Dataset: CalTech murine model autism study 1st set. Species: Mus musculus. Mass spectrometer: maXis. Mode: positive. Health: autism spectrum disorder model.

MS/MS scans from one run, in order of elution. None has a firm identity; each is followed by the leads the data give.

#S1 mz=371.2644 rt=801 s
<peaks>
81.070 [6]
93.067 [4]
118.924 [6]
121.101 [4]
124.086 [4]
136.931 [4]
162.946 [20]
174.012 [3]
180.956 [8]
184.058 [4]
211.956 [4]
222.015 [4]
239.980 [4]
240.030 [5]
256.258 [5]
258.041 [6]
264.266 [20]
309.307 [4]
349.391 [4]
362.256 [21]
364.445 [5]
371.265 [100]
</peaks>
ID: Formula: undetermined. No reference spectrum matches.

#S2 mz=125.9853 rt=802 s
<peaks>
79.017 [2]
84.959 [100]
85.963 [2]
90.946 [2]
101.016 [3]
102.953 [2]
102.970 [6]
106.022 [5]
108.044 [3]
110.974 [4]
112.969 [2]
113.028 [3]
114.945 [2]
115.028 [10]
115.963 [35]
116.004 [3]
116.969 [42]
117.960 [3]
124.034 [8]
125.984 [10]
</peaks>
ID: Likely inorganic or metal-containing ion. Estimated probability 0.80.

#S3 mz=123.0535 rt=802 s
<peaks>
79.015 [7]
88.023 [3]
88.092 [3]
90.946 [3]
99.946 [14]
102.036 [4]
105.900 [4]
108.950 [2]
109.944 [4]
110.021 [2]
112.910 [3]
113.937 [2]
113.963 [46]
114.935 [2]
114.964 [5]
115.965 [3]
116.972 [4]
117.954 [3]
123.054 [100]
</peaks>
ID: Likely inorganic or metal-containing ion. Estimated probability 0.80.

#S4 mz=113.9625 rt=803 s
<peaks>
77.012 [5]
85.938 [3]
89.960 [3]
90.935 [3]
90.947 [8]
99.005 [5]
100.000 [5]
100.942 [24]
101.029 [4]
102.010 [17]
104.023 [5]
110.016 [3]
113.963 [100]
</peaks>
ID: Reads as iron adduct ion (FeC2H4NO+). A better scan would help confirm this. Estimated probability 0.92.

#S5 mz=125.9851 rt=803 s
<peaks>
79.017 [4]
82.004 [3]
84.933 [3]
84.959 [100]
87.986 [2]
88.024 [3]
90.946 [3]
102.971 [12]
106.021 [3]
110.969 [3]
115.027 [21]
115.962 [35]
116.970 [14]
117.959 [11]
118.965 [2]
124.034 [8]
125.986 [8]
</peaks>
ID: Likely inorganic or metal-containing ion. Estimated probability 0.80.

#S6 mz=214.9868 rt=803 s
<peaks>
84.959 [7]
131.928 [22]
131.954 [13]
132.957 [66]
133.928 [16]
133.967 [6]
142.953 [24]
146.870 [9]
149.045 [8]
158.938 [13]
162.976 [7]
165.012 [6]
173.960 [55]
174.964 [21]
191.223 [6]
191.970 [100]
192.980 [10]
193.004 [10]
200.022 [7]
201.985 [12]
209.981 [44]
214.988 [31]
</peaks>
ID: Likely inorganic or metal-containing ion. Estimated probability 0.80.

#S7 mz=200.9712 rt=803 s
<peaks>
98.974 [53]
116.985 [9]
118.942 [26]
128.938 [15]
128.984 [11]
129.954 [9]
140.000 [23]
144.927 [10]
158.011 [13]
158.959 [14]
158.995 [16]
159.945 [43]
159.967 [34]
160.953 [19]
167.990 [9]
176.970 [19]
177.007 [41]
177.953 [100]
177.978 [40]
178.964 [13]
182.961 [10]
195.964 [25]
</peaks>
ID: Likely inorganic or metal-containing ion. Estimated probability 0.65.

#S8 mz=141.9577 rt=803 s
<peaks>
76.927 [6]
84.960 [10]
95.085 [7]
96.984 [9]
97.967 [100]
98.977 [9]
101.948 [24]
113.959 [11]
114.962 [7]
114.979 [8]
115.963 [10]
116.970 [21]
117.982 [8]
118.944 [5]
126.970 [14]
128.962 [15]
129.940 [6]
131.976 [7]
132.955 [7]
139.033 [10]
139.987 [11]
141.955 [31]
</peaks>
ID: Likely inorganic or metal-containing ion. Estimated probability 0.80.

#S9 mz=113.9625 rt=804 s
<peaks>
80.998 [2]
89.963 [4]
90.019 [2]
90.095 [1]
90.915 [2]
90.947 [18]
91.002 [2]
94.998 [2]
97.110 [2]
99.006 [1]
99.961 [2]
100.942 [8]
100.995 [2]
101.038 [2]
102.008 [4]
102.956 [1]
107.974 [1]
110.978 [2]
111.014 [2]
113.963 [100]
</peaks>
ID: Reads as iron adduct ion (FeC2H4NO+). A better scan would help confirm this. Estimated probability 0.89.

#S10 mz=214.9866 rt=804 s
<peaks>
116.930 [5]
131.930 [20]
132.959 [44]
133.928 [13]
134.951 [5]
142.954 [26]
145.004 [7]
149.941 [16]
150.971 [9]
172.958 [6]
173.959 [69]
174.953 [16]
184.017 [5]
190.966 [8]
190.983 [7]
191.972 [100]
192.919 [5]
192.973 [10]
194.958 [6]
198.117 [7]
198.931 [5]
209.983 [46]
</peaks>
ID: Likely inorganic or metal-containing ion. Estimated probability 0.80.

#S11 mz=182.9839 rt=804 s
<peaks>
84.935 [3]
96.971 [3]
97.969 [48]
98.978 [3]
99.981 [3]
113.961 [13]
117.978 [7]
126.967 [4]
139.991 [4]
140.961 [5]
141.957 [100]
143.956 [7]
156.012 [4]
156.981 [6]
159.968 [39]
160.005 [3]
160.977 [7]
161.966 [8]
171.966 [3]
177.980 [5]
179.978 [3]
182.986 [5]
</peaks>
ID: Likely inorganic or metal-containing ion. Estimated probability 0.80.

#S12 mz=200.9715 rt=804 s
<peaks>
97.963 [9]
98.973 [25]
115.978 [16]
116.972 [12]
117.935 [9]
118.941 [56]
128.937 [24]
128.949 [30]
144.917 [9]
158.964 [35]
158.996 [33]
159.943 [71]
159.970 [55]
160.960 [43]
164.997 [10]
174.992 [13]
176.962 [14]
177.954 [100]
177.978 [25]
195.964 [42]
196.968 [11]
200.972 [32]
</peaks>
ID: Likely inorganic or metal-containing ion. Estimated probability 0.80.

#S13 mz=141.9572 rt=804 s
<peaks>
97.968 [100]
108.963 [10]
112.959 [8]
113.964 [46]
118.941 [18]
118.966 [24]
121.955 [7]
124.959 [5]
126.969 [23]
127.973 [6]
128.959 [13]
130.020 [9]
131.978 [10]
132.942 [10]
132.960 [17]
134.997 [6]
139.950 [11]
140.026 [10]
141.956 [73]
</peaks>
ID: Likely inorganic or metal-containing ion. Estimated probability 0.80.

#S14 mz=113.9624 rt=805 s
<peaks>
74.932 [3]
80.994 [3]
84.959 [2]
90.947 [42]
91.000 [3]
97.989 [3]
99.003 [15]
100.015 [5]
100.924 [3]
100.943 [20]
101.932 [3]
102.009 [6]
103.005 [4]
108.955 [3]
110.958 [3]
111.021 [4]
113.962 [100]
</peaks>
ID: Likely inorganic or metal-containing ion. Estimated probability 0.80.

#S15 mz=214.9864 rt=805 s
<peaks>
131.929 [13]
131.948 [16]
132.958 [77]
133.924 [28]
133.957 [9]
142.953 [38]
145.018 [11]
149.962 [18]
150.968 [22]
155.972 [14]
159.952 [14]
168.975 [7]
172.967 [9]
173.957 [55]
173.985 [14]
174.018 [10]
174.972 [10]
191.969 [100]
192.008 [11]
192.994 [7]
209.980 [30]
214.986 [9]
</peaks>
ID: Likely inorganic or metal-containing ion. Estimated probability 0.80.

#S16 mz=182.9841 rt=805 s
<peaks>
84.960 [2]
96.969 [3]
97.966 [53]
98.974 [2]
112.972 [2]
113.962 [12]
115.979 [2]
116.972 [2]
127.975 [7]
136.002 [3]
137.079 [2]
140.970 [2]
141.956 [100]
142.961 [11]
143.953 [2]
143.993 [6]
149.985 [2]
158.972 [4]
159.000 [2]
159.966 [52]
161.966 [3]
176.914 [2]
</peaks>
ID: Likely inorganic or metal-containing ion. Estimated probability 0.80.

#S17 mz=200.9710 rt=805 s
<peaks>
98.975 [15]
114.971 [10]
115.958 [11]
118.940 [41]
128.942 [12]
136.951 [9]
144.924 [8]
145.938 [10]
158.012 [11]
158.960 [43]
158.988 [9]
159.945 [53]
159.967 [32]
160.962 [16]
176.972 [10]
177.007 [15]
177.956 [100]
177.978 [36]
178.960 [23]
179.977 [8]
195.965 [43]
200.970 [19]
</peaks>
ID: Likely inorganic or metal-containing ion. Estimated probability 0.80.

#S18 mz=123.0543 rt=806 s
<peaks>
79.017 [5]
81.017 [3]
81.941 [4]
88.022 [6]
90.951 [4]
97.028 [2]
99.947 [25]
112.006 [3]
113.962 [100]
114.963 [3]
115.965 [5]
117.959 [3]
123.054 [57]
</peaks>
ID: Likely inorganic or metal-containing ion. Estimated probability 0.80.

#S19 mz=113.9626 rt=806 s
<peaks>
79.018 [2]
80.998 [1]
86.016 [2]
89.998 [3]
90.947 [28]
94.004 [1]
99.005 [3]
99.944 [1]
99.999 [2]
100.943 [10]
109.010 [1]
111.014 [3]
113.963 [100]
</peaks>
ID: Likely inorganic or metal-containing ion. Estimated probability 0.80.

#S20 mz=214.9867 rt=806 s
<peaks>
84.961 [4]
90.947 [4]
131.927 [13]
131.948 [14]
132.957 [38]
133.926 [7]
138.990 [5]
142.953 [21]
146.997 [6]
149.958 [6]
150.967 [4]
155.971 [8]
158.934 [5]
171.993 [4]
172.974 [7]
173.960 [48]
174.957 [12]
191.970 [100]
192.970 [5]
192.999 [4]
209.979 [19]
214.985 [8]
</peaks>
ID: Likely inorganic or metal-containing ion. Estimated probability 0.80.

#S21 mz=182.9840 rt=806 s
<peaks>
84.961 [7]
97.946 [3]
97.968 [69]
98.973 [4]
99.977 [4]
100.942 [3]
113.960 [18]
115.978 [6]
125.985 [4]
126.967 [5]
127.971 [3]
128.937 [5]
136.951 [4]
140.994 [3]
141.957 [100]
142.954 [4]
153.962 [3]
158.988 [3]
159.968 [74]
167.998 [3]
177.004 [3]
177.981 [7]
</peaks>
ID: Likely inorganic or metal-containing ion. Estimated probability 0.80.

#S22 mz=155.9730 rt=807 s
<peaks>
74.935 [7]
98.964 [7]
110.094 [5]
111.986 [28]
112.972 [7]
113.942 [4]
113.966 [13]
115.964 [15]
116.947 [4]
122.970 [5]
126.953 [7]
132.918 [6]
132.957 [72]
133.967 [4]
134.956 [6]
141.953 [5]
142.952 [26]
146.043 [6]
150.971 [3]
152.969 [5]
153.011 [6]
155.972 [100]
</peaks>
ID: Likely inorganic or metal-containing ion. Estimated probability 0.65.
